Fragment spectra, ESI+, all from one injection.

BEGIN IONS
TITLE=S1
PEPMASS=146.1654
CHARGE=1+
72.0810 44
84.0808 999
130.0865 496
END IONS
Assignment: Ion formula C7H20N3+; adduct and structure open. Another ion of the same compound would help confirm this. Some main peaks are unassigned, so the spectrum may be mixed. It comes off at 0.6 min. Collision energy 32.

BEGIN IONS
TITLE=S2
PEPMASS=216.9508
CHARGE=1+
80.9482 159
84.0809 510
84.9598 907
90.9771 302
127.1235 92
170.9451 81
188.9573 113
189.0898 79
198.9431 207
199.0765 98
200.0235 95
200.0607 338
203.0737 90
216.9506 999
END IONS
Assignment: No annotation. It comes off at 0.6 min. Collision energy 32.

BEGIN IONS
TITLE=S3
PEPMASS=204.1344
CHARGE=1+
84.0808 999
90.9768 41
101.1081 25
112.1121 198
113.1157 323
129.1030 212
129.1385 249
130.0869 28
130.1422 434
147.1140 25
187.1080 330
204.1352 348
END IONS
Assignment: [M+H]+ of C8H17N3O3; a weak lead is lysylglycine, NCCCCC(N)C(=O)NCC(=O)O or something close to it. Class: Carboxylic acids and derivatives. Confidence 0.64. It comes off at 0.6 min. Collision energy 32.
Peaks:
m/z 204.1352 C8H18N3O3+ (precursor)
m/z 187.1080 C8H15N2O3+ loss of NH3
m/z 129.1385 C7H17N2+ loss of CHNO3
m/z 129.1030 C6H13N2O+ loss of C2H5NO2
m/z 112.1121 C7H14N+ loss of CH4N2O3
m/z 84.0808 C5H10N+
Chance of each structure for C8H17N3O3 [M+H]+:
lysylglycine, NCCCCC(N)C(=O)NCC(=O)O, p=64%
something else, p=36%

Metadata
MS platform: Thermo Q Exactive HF-X Orbitrap
Run type: pooled QC
This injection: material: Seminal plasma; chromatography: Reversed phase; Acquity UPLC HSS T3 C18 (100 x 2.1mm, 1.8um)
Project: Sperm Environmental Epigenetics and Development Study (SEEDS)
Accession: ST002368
